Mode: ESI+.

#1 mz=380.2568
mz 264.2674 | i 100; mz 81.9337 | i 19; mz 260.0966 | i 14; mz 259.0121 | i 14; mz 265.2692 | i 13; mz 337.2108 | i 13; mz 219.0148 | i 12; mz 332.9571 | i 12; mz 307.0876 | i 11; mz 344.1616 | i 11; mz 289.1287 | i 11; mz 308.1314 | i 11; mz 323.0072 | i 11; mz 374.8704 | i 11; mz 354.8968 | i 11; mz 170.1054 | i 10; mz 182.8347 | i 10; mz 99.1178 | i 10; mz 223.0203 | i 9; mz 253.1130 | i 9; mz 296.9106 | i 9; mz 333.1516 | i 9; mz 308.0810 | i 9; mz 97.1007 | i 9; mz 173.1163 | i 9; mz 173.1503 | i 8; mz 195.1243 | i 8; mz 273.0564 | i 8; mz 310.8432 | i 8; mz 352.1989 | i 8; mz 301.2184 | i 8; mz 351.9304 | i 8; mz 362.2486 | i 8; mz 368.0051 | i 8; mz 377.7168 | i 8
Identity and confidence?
Ion formula probably C18H39NO5P+. Much of the strong signal is not assigned to this ion. It comes off at 7.7 min.

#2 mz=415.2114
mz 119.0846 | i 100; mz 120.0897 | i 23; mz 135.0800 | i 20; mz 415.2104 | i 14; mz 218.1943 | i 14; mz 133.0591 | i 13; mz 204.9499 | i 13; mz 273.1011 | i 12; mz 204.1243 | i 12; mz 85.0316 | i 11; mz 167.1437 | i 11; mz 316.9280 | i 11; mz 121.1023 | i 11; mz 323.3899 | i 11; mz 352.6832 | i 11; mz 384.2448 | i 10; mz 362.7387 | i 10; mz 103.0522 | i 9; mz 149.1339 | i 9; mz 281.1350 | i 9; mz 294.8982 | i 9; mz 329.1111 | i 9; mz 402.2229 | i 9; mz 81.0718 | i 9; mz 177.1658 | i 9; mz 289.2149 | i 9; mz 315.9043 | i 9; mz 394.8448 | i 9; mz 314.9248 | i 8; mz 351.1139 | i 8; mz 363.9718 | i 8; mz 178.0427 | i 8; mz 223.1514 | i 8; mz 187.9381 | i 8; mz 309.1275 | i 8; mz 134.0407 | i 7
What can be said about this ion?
C24H31O6+; most likely C24H30O6 as [M+H]+. No structure assigned. It comes off at 7.5 min.

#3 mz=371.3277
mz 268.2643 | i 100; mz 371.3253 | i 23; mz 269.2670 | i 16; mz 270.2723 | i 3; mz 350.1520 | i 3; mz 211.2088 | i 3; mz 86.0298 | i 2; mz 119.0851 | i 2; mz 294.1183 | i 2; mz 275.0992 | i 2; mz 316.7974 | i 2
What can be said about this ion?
Ion formula probably C21H43N2O3+. This scan alone may not settle the call. It comes off at 7.6 min.
Assigned peaks: 371.3253 = precursor; 268.2643 = C17H34NO+

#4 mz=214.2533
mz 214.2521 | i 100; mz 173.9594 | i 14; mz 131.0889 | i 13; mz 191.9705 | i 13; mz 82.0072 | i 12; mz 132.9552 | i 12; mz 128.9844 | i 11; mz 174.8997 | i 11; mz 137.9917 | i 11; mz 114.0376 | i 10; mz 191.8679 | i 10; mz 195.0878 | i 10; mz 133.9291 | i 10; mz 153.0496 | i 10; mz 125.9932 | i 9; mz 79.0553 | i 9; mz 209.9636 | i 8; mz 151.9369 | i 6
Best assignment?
Ion formula probably C14H32N+. This scan alone may not settle the call. It comes off at 7.7 min.

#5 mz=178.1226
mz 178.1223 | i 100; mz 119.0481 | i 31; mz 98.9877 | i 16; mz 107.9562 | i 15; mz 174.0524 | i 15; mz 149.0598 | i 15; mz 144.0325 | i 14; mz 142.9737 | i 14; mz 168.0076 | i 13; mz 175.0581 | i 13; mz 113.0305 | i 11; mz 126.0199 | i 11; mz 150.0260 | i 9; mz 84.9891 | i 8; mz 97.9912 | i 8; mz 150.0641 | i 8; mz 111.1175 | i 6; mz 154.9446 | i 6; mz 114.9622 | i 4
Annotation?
Ion formula probably C11H16NO+. It comes off at 7.5 min.

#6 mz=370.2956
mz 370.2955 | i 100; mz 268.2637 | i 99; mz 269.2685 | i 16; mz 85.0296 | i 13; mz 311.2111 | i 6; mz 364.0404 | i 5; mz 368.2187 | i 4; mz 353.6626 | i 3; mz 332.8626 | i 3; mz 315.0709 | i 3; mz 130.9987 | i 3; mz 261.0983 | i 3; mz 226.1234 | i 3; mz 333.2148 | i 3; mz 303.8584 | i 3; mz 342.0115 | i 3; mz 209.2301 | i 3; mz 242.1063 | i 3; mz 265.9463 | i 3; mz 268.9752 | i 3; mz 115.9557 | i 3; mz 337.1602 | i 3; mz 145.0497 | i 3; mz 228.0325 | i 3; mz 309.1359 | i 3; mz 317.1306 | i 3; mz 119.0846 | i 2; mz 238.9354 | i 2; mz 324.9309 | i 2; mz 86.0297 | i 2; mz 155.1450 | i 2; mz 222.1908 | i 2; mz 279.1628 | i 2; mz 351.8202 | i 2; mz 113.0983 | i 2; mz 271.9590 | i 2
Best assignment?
Ion formula probably C21H40NO4+. It comes off at 7.6 min.
Assigned peaks: 370.2955 = precursor; 268.2637 = C17H34NO+

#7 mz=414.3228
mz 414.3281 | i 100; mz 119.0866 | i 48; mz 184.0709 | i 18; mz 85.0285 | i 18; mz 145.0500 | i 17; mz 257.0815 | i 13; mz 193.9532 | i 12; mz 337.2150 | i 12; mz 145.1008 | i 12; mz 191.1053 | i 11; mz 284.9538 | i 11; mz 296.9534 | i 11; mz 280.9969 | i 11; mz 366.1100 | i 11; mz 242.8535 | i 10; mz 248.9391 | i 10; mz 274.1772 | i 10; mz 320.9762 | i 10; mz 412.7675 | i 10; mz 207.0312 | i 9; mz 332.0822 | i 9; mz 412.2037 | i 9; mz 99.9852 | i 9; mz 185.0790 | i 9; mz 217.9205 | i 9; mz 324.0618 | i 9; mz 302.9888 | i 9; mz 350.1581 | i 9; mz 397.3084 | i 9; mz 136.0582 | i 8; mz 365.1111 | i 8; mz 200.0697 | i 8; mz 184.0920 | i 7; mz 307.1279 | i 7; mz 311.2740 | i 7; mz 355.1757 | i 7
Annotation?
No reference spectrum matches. Formula: undetermined. It comes off at 7.5 min.

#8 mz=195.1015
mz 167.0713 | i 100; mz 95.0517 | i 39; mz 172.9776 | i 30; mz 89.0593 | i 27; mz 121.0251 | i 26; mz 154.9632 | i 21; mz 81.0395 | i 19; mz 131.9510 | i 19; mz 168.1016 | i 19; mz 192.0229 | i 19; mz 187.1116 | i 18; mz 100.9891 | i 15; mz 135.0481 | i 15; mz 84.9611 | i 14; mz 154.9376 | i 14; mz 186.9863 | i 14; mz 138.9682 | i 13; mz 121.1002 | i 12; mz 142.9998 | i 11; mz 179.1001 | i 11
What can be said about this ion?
C11H15O3+; most likely C11H14O3 as [M+H]+. No structure assigned. It comes off at 7.5 min.

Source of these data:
Organism: Mus musculus
MS platform: maXis
Health: autism spectrum disorder model
Dataset: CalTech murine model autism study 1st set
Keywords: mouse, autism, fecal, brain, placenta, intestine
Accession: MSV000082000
